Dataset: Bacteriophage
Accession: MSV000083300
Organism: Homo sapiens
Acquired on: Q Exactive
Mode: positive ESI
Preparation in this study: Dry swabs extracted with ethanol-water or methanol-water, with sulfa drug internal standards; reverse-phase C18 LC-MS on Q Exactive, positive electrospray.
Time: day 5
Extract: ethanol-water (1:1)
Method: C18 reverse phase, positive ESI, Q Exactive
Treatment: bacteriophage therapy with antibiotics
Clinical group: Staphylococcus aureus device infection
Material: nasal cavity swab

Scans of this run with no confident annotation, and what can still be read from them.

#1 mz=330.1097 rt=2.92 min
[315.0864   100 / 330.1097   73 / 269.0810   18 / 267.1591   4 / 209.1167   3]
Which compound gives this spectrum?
Reads as metal adduct ion.

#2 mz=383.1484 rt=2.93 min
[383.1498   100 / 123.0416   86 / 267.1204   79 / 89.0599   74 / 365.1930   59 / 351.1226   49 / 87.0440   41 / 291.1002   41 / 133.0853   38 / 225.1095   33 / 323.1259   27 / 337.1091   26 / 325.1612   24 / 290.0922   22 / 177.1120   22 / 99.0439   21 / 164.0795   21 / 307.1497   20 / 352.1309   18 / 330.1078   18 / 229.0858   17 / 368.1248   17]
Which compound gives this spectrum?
Ion formula C22H23O6+; adduct and structure open. This scan alone may not settle the call.

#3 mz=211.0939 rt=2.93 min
[109.1012   100 = C8H13+ (loss of CH3NaO4) / 135.1168   86 / 211.0942   40 = C9H16NaO4+ precursor / 95.0855   34 = C7H11+ (loss of C2H5NaO4) / 175.1482   28 / 119.0856   27 = C9H11+ (loss of H5NaO4) / 193.1586   25 / 133.1011   23 / 107.0856   21 = C8H11+ (loss of CH5NaO4) / 137.0961   20 = C9H13O+ (loss of H3NaO3) / 151.1481   16 / 81.0700   16 = C6H9+ (loss of C3H7NaO4) / 69.0702   15 = C5H9+ (loss of C4H7NaO4) / 123.0804   15 = C8H11O+ (loss of CH5NaO3) / 109.0648   14 = C7H9O+ (loss of C2H7NaO3) / 83.0493   13 = C5H7O+ (loss of C4H9NaO3) / 121.1012   12 / 123.1168   11 / 151.1118   11 / 83.0857   10 = C6H11+ (loss of C3H5NaO4) / 93.0699   10 = C7H9+ (loss of C2H7NaO4) / 67.0546   9 = C5H7+ (loss of C4H9NaO4)]
What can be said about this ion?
Ion C9H16NaO4+, likely [M+Na]+ of C9H16O4; structure open.
Ranked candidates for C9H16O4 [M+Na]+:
  Azelaic acid, O=C(O)CCCCCCCC(=O)O, p=11%
  4,6-dihydroxy-3,5,7-trimethyloxepan-2-one, CC1OC(=O)C(C)C(O)C(C)C1O, p=4%
  something else, p=85%
